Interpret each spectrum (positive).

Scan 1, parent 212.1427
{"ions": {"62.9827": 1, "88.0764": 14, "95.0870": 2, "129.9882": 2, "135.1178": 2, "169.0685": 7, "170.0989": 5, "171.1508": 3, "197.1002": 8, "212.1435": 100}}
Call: Low-mass fragments fit 135.1178 C10H15+, 95.0870 C7H11+. Elutes at 11.6 min.

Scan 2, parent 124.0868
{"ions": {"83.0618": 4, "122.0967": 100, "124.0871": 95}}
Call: Ion formula probably C6H10N3+. Elutes at 11.6 min.

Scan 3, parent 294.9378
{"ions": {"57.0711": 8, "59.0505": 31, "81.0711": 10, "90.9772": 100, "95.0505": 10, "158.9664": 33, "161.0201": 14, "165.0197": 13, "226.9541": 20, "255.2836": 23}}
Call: Low-mass fragments fit 81.0711 C6H9+, 59.0505 C3H7O+, 57.0711 C4H9+. Elutes at 11.7 min.

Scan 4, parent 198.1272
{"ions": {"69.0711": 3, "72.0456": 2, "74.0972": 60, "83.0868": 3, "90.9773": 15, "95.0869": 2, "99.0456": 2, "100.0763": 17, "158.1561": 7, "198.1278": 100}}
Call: Candidate ion formulas, none certain: C14H16N+ (score 0.86, explains 42%). The first would be C14H15N as [M+H]+. Under C14H16N+: peaks explained: 83.0868 C6H11+, 69.0711 C5H9+. Elutes at 11.6 min.

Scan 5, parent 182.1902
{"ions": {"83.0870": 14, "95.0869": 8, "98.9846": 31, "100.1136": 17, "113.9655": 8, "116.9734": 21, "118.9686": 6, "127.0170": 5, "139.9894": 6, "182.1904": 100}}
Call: Composition C12H24N+; not identified further. Elutes at 11.5 min.

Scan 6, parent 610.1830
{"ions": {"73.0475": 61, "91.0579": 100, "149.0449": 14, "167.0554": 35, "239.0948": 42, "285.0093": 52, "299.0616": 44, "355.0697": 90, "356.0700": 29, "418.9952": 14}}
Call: Reads as siloxane background ion. Elutes at 11.4 min.

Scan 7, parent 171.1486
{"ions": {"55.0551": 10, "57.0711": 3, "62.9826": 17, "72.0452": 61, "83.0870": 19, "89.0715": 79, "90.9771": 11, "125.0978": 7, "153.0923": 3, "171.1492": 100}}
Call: [M+H]+ of C9H18N2O, probably 3-Cyclohexyl-1,1-dimethylurea, CN(C)C(=O)NC1CCCCC1. Elutes at 11.7 min.
Structure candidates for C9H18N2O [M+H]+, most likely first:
  3-Cyclohexyl-1,1-dimethylurea, CN(C)C(=O)NC1CCCCC1 0.71
  something else 0.29
Peaks:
  171.1492 precursor
  125.0978 C8H13O+ (CH6N2 lost)
  89.0715 C3H9N2O+ (C6H10 lost)
  83.0870 C6H11+ (piece *C1CCCCC1)
  72.0452 C3H6NO+ (C6H13N lost)
  55.0551 C4H7+

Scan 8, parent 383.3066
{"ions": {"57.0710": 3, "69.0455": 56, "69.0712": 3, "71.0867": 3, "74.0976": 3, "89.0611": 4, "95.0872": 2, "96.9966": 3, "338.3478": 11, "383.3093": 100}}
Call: Low-mass fragments fit 89.0611 C4H9O2+, 74.0976 C4H12N+, 69.0712 C5H9+, 69.0455 C3H5N2+, 57.0710 C4H9+. Candidate ion formulas, none certain: C25H39N2O+ (score 0.39, explains 58%). Elutes at 11.9 min.

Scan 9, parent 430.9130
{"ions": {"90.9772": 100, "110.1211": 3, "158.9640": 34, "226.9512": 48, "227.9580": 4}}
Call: Reads as inorganic or metal-containing ion. Elutes at 11.5 min.

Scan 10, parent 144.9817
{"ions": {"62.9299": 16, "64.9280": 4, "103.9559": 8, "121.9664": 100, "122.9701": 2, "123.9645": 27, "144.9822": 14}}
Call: Reads as inorganic or metal-containing ion. Elutes at 11.7 min.

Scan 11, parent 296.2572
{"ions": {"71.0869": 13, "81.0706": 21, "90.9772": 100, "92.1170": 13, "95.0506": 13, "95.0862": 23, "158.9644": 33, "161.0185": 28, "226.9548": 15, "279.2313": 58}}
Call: Composition C18H34NO2+; not identified further. Much of the strong signal is not assigned to this ion. Elutes at 11.7 min.

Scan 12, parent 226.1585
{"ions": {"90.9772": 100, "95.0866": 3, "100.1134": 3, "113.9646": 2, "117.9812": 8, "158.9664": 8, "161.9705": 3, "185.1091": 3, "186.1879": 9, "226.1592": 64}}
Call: Ion formula probably C16H20N+. Another ion of the same compound would help confirm this. Much of the strong signal is not assigned to this ion. Elutes at 11.6 min.

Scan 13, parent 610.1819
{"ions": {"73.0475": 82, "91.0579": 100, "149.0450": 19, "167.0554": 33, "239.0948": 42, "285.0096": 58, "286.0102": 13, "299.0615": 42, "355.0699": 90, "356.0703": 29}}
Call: Reads as siloxane background ion. Elutes at 11.8 min.

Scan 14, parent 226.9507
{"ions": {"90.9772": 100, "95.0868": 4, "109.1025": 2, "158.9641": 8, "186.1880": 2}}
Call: Reads as salt cluster ion (C3H3O6Na4+). Elutes at 11.6 min.

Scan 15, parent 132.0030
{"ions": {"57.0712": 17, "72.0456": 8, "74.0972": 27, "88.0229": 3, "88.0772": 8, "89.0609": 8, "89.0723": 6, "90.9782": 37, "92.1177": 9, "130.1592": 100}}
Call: Not annotated. Elutes at 11.6 min.

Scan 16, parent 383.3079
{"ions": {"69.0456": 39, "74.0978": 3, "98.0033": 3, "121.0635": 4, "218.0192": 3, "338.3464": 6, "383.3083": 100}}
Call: Low-mass fragments fit 74.0978 C4H12N+, 69.0456 C3H5N2+. Elutes at 11.5 min.

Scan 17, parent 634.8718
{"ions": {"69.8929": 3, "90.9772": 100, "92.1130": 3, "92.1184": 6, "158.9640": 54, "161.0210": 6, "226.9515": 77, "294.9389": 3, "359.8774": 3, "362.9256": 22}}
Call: Reads as inorganic or metal-containing ion. Elutes at 11.7 min.

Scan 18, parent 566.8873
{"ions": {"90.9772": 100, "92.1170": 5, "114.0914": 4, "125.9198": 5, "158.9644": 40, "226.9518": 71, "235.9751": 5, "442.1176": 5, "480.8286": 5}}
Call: Reads as inorganic or metal-containing ion. Elutes at 11.5 min.

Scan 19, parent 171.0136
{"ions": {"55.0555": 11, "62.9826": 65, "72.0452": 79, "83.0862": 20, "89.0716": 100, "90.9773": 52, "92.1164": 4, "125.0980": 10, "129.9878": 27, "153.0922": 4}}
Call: Unassigned. Elutes at 11.8 min.

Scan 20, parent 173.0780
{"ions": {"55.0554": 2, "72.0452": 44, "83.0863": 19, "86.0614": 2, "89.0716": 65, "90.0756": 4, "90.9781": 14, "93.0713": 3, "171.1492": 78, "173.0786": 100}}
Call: Ion formula probably C6H14NaO4+. Another ion of the same compound would help confirm this. Much of the strong signal is not assigned to this ion. Elutes at 11.5 min.

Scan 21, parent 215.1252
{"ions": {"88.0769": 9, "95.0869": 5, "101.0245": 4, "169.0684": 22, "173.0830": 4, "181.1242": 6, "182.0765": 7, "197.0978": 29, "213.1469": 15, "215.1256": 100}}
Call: No confident match or formula. Elutes at 11.5 min.

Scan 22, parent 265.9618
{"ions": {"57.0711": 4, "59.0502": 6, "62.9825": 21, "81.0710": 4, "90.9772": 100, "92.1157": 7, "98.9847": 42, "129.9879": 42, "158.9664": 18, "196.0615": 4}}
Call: Reads as inorganic or metal-containing ion. Elutes at 11.6 min.

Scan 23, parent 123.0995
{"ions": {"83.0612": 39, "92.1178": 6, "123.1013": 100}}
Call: Ion formula probably C8H12N+. What was isolated is the M+1 isotope of that ion. Elutes at 11.7 min.

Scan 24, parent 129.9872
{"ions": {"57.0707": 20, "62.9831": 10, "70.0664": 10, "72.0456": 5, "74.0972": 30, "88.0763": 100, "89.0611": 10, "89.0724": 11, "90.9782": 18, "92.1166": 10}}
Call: No confident match or formula. Elutes at 11.7 min.

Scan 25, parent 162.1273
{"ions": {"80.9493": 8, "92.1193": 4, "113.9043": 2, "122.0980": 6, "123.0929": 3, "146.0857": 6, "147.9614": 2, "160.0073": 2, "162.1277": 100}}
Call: No confident match or formula. Elutes at 11.9 min.

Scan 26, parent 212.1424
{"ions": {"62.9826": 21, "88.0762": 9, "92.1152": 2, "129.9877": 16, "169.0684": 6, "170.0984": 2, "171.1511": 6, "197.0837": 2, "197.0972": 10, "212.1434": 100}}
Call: Not annotated. Elutes at 11.8 min.

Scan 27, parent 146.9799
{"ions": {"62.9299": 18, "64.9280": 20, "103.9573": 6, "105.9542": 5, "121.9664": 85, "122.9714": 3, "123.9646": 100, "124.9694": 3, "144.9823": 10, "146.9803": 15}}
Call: Reads as inorganic or metal-containing ion. Elutes at 11.7 min.

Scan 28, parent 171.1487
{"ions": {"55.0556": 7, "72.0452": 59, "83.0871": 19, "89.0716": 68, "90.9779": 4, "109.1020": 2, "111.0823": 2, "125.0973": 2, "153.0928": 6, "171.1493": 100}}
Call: [M+H]+ of C9H18N2O, probably 3-Cyclohexyl-1,1-dimethylurea, CN(C)C(=O)NC1CCCCC1. Elutes at 11.5 min.
Structure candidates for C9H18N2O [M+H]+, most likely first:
  3-Cyclohexyl-1,1-dimethylurea, CN(C)C(=O)NC1CCCCC1 0.71
  something else 0.29
Peaks:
  171.1493 precursor
  89.0716 C3H9N2O+ (C6H10 lost)
  83.0871 C6H11+ (piece *C1CCCCC1)
  72.0452 C3H6NO+ (C6H13N lost)
  55.0556 C4H7+

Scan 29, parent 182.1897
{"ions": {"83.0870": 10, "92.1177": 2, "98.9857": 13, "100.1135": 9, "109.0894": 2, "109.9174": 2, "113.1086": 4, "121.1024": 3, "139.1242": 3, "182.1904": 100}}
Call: Composition C12H24N+; not identified further. Elutes at 11.9 min.

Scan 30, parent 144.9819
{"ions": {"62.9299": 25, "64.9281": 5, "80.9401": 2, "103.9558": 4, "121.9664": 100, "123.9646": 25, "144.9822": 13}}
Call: Reads as inorganic or metal-containing ion. Elutes at 11.5 min.

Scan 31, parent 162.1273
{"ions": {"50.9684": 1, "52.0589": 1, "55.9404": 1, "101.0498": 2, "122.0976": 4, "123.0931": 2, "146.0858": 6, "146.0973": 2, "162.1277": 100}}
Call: Ion formula probably C11H16N+. A better scan would help confirm this. Elutes at 11.7 min.

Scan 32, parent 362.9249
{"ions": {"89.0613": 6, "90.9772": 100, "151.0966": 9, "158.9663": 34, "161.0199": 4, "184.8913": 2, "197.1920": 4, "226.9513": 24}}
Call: Reads as salt cluster ion (C5H5O10Na6+). Elutes at 11.8 min.

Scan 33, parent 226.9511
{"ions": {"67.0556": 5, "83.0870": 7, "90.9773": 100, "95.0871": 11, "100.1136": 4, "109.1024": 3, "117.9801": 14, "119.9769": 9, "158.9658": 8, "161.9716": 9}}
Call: Reads as inorganic or metal-containing ion. Elutes at 11.5 min.

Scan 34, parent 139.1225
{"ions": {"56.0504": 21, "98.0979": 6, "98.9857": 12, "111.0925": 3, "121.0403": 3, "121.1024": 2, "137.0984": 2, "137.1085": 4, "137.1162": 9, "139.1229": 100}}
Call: Composition C8H15N2+; not identified further. Elutes at 11.9 min.

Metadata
Species named by the depositors: Law enforcement seizures, Powder
Study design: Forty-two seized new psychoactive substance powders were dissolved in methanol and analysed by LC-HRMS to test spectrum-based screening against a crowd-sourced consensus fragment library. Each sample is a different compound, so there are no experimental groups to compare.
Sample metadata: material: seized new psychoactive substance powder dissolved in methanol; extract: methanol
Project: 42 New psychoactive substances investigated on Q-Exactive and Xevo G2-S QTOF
